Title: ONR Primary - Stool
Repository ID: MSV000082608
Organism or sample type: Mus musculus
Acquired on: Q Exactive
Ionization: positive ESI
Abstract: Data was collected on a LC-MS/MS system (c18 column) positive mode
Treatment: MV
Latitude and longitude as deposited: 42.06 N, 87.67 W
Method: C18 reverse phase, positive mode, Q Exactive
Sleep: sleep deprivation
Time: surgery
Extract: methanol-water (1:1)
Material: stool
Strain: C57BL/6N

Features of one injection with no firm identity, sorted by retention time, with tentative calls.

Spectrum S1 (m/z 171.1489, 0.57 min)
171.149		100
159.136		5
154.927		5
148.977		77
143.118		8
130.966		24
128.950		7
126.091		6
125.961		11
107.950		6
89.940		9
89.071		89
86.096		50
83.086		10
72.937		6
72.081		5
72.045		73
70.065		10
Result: Peaks explained: 89.071 C3H9N2O+, 86.096 C5H12N+, 72.045 C3H6NO+, 70.065 C4H8N+. [M+H]+ of C9H18N2O; best candidate, uncertain: 3-Cyclohexyl-1,1-dimethylurea, CN(C)C(=O)NC1CCCCC1.
Candidates for C9H18N2O [M+H]+, with the chance of each: 3-Cyclohexyl-1,1-dimethylurea, CN(C)C(=O)NC1CCCCC1, p=0.57; something else, p=0.43

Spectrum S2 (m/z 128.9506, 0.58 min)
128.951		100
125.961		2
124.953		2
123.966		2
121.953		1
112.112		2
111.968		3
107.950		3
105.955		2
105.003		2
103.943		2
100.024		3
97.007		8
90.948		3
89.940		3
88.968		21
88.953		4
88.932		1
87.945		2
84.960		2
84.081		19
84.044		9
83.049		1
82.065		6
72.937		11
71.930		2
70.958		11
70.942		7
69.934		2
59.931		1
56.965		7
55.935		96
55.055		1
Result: Reads as inorganic or metal-containing ion.

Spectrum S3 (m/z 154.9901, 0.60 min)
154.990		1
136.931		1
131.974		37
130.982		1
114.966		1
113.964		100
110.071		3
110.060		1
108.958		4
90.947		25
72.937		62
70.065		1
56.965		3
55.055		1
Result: Reads as inorganic or metal-containing ion.

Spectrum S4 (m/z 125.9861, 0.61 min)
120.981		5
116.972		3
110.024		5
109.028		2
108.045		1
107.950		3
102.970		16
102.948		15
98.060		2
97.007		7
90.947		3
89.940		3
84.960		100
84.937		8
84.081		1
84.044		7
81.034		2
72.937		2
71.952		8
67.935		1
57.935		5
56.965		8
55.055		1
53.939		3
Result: Reads as inorganic or metal-containing ion.

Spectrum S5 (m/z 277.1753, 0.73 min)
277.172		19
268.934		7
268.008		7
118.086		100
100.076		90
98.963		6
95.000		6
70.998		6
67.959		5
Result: Tentative composition C12H25N2O5+. A better scan would help confirm this.

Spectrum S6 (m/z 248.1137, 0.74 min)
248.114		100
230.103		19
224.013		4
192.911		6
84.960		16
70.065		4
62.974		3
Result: Precursor loses H2O to 230.103. Tentative composition C11H14N5O2+. A better scan would help confirm this.

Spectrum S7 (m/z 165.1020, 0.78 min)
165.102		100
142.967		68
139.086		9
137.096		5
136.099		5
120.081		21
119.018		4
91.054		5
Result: Precursor loses CH3NO to 120.081. Main product ions: 139.086 C7H11N2O+, 120.081 C8H10N+, 91.054 C7H7+. Tentative composition C9H13N2O+.

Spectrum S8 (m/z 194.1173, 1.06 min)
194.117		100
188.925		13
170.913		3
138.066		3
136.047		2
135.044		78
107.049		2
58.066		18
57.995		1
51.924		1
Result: Precursor loses C3H9N to 135.044. [M]+ of C11H16NO2; a weak lead is (4-carboxyphenyl)methyl-trimethylazanium, C[N+](C)(C)Cc1ccc(C(=O)O)cc1 or something close to it.
Candidates for C11H16NO2 [M]+, with the chance of each: (4-carboxyphenyl)methyl-trimethylazanium, C[N+](C)(C)Cc1ccc(C(=O)O)cc1, p=0.49; (3-carboxyphenyl)methyl-trimethylazanium, C[N+](C)(C)Cc1cccc(C(=O)O)c1, p=0.06; something else, p=0.45

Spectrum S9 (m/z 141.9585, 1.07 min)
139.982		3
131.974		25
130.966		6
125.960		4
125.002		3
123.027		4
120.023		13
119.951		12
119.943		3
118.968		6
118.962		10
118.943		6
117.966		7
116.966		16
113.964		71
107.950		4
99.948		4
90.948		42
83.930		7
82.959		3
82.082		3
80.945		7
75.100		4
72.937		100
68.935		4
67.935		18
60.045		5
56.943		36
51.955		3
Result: Reads as inorganic or metal-containing ion.

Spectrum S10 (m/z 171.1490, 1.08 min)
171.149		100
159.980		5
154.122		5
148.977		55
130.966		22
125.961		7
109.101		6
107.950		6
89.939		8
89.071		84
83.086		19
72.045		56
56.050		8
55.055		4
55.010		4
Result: Peaks explained: 89.071 C3H9N2O+, 83.086 C6H11+, 72.045 C3H6NO+, 56.050 C3H6N+. [M+H]+ of C9H18N2O; best candidate, uncertain: 3-Cyclohexyl-1,1-dimethylurea, CN(C)C(=O)NC1CCCCC1.
Candidates for C9H18N2O [M+H]+, with the chance of each: 3-Cyclohexyl-1,1-dimethylurea, CN(C)C(=O)NC1CCCCC1, p=0.59; something else, p=0.41

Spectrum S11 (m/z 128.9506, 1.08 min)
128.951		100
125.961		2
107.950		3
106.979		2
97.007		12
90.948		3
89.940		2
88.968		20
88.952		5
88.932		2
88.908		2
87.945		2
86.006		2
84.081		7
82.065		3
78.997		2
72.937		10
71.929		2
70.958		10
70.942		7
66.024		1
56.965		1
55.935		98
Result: Reads as inorganic or metal-containing ion.

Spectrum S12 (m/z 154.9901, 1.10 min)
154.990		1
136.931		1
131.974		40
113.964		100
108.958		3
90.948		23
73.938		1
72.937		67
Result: Reads as inorganic or metal-containing ion.

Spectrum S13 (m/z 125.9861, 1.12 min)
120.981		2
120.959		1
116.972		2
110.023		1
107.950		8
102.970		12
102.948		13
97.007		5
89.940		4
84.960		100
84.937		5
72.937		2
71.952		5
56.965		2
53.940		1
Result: Reads as inorganic or metal-containing ion.

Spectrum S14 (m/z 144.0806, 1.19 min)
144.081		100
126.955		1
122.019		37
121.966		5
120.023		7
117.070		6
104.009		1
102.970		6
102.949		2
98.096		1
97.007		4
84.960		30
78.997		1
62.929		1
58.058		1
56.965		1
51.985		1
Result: Precursor loses HCN to 117.070. Tentative composition C10H10N+. Another ion of the same compound would help confirm this.

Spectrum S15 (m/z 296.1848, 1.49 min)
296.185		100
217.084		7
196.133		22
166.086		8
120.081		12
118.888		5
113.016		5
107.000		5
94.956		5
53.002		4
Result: Tentative composition C16H26NO4+.
Candidates for C16H25NO4 [M+H]+, with the chance of each: CC=C(C)C(=O)OC1CC2CCC(C1C(=O)OCC)N2C (in silico), p=0.12; something else, p=0.88
